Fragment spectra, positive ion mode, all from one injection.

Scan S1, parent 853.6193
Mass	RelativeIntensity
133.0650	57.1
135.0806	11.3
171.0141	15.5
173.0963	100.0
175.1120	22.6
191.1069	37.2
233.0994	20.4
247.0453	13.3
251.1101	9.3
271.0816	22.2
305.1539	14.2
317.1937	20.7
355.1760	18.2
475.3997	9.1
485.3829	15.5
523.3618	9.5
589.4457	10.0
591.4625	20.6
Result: Ion formula probably C40H89N2O16+. This ion alone may not settle the call. RT = 8.1 min.
Peaks: 355.1760 = C18H27O7+; 305.1539 = C21H21O2+; 271.0816 = C12H15O7+; 247.0453 = C9H11O8+; 191.1069 = C12H15O2+; 175.1120 = C12H15O+; 173.0963 = C12H13O+; 171.0141 = C3H7O8+; 135.0806 = C9H11O+; 133.0650 = C9H9O+

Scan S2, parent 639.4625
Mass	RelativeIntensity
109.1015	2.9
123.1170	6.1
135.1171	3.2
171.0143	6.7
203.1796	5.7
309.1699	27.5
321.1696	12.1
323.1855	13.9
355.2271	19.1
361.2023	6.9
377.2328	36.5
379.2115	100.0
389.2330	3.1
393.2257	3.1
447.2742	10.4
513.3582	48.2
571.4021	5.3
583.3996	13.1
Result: Likely formula C40H62O6 ([M+H]+, ion C40H63O6+). RT = 7.8 min.
Peaks: 583.3996 = C36H55O6+ loss of C4H8; 571.4021 = C35H55O6+ loss of C5H8; 513.3582 = C32H49O5+ loss of C8H14O; 447.2742 = C26H39O6+ loss of C14H24; 379.2115 = C21H31O6+; 377.2328 = C22H33O5+; 361.2023 = C21H29O5+; 355.2271 = C23H31O3+; 323.1855 = C18H27O5+; 321.1696 = C18H25O5+; 309.1699 = C17H25O5+; 203.1796 = C15H23+; 123.1170 = C9H15+

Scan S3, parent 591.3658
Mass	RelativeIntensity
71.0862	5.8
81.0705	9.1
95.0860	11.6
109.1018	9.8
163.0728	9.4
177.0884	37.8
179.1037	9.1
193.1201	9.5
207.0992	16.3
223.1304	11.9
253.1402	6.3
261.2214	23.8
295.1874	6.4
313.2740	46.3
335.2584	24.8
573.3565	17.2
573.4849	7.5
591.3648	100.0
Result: Losses from the precursor: H2O to 573.3565. Formula candidates: C35H52NaO6+, score 0.56. Top candidate: [M+Na]+ of C35H52O6. Under C35H52NaO6+: peaks explained: 573.3565 C35H50NaO5+, 335.2584 C21H35O3+, 313.2740 C19H37O3+, 295.1874 C15H28NaO4+, 261.2214 C18H29O+, 253.1402 C12H22NaO4+, 223.1304 C11H20NaO3+, 207.0992 C10H16NaO3+, 193.1201 C10H18NaO2+, 179.1037 C9H16NaO2+, 177.0884 C9H14NaO2+, 163.0728 C8H12NaO2+, 109.1018 C8H13+, 95.0860 C7H11+, 81.0705 C6H9+, 71.0862 C5H11+. RT = 8.3 min

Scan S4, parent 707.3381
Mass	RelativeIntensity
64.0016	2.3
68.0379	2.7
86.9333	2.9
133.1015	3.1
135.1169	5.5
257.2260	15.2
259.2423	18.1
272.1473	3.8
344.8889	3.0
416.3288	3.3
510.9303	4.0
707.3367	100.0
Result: By mass alone: 135.1169 C10H15+, 133.1015 C10H13+. RT = 8.2 min

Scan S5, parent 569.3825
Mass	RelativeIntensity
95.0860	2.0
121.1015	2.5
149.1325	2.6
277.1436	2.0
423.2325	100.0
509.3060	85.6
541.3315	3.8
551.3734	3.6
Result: The ion is C35H53O6+. This scan alone may not settle the call. RT = 8.2 min

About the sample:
Organism: Juniperus horizontalis
Mass spectrometer: Orbitrap Fusion
Material: stem
Setting: botanical garden, adult live plants
Data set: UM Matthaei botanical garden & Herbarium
